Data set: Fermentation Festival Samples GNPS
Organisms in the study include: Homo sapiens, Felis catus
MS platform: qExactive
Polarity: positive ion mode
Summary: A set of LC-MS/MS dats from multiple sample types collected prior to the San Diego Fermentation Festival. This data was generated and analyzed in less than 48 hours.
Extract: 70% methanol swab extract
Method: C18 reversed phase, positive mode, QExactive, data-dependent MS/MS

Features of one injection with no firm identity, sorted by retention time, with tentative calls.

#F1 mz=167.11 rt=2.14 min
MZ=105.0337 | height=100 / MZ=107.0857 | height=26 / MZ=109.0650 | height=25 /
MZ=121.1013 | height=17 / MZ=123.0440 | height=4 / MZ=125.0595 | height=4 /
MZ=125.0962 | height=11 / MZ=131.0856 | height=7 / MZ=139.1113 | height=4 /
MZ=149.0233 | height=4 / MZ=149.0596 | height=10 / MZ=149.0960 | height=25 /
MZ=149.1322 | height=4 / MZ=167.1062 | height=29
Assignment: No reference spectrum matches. No confident formula.

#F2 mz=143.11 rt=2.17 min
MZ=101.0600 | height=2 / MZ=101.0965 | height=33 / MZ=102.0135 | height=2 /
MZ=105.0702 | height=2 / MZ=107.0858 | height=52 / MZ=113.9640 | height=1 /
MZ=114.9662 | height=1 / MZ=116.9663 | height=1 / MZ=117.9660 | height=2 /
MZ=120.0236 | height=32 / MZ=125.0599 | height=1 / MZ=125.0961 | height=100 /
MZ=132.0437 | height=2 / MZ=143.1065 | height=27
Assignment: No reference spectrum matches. No confident formula.

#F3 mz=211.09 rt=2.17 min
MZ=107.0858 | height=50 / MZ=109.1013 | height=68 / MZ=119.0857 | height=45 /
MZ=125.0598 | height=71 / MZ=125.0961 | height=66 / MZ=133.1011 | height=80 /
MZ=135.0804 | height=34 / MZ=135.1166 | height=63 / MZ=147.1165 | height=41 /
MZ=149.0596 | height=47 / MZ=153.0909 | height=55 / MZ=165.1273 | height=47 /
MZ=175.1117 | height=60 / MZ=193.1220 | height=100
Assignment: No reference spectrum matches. No confident formula. By mass alone: 147.1165 C11H15+, 135.1166 C10H15+, 133.1011 C10H13+, 125.0961 C8H13O+, 119.0857 C9H11+, 109.1013 C8H13+, 107.0858 C8H11+.

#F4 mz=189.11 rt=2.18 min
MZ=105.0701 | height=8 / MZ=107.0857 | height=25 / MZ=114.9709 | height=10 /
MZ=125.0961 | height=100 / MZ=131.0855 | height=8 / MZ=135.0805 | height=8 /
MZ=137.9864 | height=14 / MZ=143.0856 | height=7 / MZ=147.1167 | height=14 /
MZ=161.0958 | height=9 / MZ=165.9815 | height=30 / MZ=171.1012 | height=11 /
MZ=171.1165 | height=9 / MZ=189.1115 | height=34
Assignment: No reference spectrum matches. No confident formula.

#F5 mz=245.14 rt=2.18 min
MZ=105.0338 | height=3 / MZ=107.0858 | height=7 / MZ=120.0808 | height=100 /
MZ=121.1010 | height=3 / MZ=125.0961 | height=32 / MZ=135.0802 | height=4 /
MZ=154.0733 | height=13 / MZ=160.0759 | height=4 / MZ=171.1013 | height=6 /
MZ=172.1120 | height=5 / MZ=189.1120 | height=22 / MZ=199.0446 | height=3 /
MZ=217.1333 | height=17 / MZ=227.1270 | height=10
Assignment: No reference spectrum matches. No confident formula. By mass alone: 125.0961 C8H13O+, 120.0808 C8H10N+, 107.0858 C8H11+.

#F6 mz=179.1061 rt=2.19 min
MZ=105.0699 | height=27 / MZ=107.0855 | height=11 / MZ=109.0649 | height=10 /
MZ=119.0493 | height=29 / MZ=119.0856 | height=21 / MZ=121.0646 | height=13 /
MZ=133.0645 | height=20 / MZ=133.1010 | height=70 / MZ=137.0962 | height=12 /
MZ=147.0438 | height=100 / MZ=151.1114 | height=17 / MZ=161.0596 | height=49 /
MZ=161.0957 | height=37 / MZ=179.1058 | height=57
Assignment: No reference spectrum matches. No confident formula. By mass alone: 137.0962 C9H13O+, 133.1010 C10H13+, 119.0856 C9H11+, 109.0649 C7H9O+, 107.0855 C8H11+, 105.0699 C8H9+.

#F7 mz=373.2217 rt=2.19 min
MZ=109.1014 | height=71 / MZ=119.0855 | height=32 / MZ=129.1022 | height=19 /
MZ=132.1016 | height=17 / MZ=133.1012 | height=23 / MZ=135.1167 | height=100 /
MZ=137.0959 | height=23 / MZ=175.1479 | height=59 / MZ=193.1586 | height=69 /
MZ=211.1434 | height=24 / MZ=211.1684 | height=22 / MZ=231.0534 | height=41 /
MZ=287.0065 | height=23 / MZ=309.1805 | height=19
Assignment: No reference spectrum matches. No confident formula. By mass alone: 135.1167 C10H15+, 133.1012 C10H13+, 119.0855 C9H11+, 109.1014 C8H13+.

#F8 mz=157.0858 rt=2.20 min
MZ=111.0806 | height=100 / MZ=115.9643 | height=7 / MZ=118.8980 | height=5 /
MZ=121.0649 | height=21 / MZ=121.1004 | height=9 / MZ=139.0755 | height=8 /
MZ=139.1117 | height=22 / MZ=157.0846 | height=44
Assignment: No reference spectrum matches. No confident formula. By mass alone: 111.0806 C7H11O+.

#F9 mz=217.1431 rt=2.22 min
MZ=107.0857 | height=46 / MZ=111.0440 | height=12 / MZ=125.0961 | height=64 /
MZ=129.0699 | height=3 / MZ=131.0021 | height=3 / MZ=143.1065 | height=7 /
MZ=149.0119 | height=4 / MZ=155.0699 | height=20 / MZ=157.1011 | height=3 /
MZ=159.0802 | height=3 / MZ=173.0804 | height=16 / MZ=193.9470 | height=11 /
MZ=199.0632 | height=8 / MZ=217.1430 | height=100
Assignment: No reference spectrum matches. No confident formula. By mass alone: 125.0961 C8H13O+.

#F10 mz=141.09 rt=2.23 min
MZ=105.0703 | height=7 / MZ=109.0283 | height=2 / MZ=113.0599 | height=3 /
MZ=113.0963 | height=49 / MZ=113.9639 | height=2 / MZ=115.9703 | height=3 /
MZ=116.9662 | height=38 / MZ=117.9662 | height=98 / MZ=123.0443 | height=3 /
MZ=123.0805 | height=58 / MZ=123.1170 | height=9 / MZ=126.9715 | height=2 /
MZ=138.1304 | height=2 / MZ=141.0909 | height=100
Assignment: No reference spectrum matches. No confident formula. By mass alone: 123.0805 C8H11O+, 113.0963 C7H13O+.

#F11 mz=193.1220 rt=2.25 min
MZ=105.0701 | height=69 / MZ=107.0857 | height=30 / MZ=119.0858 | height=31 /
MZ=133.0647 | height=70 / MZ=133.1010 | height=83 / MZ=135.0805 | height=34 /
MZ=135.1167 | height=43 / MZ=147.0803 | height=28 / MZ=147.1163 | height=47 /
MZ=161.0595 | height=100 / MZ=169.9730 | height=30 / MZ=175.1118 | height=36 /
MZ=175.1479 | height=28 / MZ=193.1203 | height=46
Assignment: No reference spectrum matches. No confident formula. By mass alone: 147.1163 C11H15+, 135.1167 C10H15+, 135.0805 C9H11O+, 133.1010 C10H13+, 119.0858 C9H11+, 107.0857 C8H11+, 105.0701 C8H9+.

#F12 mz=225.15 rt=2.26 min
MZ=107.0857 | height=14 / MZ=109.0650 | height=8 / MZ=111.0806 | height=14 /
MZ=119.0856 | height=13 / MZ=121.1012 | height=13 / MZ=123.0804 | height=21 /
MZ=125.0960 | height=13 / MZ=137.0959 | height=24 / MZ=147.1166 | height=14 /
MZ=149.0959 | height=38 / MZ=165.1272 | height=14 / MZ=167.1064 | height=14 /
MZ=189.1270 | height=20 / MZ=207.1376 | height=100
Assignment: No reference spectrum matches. No confident formula. By mass alone: 147.1166 C11H15+, 123.0804 C8H11O+, 121.1012 C9H13+, 119.0856 C9H11+, 111.0806 C7H11O+, 109.0650 C7H9O+, 107.0857 C8H11+.

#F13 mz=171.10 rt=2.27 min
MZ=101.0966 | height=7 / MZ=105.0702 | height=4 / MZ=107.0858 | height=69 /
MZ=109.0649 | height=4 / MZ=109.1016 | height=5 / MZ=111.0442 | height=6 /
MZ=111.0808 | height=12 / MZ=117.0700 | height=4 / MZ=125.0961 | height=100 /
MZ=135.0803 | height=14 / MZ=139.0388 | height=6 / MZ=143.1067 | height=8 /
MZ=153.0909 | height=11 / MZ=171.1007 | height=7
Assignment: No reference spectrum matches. No confident formula. By mass alone: 143.1067 C8H15O2+, 111.0808 C7H11O+, 111.0442 C6H7O2+, 107.0858 C8H11+, 101.0966 C6H13O+.

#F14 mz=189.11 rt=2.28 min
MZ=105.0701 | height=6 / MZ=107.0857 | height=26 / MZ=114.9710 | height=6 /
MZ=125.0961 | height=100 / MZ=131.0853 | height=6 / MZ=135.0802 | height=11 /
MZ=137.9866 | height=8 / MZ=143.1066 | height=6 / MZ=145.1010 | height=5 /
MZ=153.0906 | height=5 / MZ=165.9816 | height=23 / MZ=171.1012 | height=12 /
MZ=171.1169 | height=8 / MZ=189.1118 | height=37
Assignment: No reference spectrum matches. No confident formula.

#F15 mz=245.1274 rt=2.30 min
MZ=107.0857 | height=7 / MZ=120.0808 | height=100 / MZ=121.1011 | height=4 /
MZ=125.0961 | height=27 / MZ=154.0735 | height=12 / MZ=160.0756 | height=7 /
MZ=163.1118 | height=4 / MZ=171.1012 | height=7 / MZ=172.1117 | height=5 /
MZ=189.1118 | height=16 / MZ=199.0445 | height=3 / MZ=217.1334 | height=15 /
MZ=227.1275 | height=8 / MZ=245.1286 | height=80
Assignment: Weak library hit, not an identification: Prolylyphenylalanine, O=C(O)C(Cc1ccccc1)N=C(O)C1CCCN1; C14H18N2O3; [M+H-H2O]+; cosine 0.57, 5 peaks. No confident formula. By mass alone: 172.1117 C12H14N+, 125.0961 C8H13O+, 120.0808 C8H10N+, 107.0857 C8H11+.
